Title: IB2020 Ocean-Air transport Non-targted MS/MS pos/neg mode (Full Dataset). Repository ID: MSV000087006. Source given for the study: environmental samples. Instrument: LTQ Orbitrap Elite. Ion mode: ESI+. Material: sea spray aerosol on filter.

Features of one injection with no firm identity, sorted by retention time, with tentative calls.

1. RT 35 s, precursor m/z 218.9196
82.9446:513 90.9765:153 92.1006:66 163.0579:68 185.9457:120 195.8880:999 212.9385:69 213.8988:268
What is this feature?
Reads as inorganic or metal-containing ion.

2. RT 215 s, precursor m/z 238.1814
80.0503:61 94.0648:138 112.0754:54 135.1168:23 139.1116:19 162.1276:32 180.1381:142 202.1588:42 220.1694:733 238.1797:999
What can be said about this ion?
Small ions: 112.0754 C6H10NO+, 94.0648 C6H8N+.

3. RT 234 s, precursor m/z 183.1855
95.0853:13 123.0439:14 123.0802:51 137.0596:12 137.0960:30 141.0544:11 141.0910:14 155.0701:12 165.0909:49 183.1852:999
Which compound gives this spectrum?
Small ions: 95.0853 C7H11+.

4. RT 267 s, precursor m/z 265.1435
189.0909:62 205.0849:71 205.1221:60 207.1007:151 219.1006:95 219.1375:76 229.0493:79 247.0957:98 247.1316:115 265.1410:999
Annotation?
Losses from the precursor: H2O to 247.1316, CH2O2 to 219.1375, C2H6O to 219.1006, C2H4O2 to 205.1221.

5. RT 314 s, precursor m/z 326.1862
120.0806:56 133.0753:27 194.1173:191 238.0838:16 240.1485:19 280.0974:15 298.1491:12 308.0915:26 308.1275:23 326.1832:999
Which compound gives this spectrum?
Small ions: 133.0753 C8H9N2+, 120.0806 C8H10N+. Commonly read as 120.0806 (phenylalanine immonium), though other structures fit. Ranked ion formulas (unconfirmed): C19H24N3O2+ (score 0.23, explains 37%).

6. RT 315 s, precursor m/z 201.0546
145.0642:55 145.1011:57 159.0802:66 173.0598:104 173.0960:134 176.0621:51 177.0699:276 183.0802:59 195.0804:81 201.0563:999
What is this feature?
Losses from the precursor: CO to 173.0598.

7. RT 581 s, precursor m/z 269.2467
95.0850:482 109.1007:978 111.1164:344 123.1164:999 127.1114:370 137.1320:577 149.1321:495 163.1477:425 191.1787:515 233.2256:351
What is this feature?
Likely formula C17H32O2 ([M+H]+, ion C17H33O2+).
Assigned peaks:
- m/z 95.0850 C7H11+ (C10H22O2 lost)
- m/z 109.1007 C8H13+ (C9H20O2 lost)
- m/z 111.1164 C8H15+ (C9H18O2 lost)
- m/z 123.1164 C9H15+ (C8H18O2 lost)
- m/z 127.1114 C8H15O+ (C9H18O lost)
- m/z 137.1320 C10H17+ (C7H16O2 lost)
- m/z 191.1787 C14H23+ (C3H10O2 lost)
- m/z 233.2256 C17H29+ (2 H2O lost)
Structure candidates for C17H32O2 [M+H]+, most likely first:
- CC(O)CC1C(C)(O)CCC2C(C)(C)CCCC21C (0.12)
- CC1CC(C)(C)C2CCC(C)(O)C(CCO)C2(C)C1 (0.03)
- none of these (0.85)

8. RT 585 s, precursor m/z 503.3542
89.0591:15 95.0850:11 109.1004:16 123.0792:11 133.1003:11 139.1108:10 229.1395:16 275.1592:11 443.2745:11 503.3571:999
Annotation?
Likely formula C25H52O8 ([M+Na]+, ion C25H52NaO8+). Another ion of the same compound would help confirm this.
Assigned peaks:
- m/z 89.0591 C4H9O2+
- m/z 95.0850 C7H11+
- m/z 109.1004 C8H13+
- m/z 123.0792 C8H11O+
- m/z 133.1003 C10H13+
- m/z 139.1108 C9H15O+
- m/z 229.1395 C10H22NaO4+
- m/z 503.3571 C25H52NaO8+ (precursor)

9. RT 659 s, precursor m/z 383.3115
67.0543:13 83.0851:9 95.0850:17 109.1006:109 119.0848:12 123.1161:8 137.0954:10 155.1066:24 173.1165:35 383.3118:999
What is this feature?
Small ions: 155.1066 C9H15O2+, 137.0954 C9H13O+, 123.1161 C9H15+, 119.0848 C9H11+, 109.1006 C8H13+, 95.0850 C7H11+, 83.0851 C6H11+, 67.0543 C5H7+.

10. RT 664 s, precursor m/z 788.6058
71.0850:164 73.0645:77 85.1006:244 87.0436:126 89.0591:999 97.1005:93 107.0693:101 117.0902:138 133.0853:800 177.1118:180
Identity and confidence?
[M+NH4]+ of C40H82O13; a weak lead is CCCCCCCCCCCCCCCCOCCOCCOCCOCCOCCOCCOCCOCCOCCOCCOCCOCCO or something close to it.
Assigned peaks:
- m/z 71.0850 C5H11+
- m/z 73.0645 C4H9O+
- m/z 85.1006 C6H13+
- m/z 87.0436 C4H7O2+
- m/z 89.0591 C4H9O2+
- m/z 97.1005 C7H13+
- m/z 107.0693 C4H11O3+
- m/z 117.0902 C6H13O2+
- m/z 133.0853 C6H13O3+
- m/z 177.1118 C8H17O4+
Structure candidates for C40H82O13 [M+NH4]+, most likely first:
- CCCCCCCCCCCCCCCCOCCOCCOCCOCCOCCOCCOCCOCCOCCOCCOCCOCCO (0.38)
- CCCCCCCCC(CCCCCC)COCCOCCOCCOCCOCCOCCOCCOCCOCCOCCOCCOCCO (0.05)
- CCCCCCCCCCCCC(CC)COCCOCCOCCOCCOCCOCCOCCOCCOCCOCCOCCOCCO (0.04)
- none of these (0.53)

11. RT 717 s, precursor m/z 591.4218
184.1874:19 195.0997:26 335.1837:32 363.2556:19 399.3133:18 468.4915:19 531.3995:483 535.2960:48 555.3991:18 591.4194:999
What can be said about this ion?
Ion formula probably C33H60NaO7+.
Assigned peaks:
- m/z 531.3995 C31H56NaO5+ (C2H4O2 lost)
- m/z 591.4194 C33H60NaO7+ (precursor)
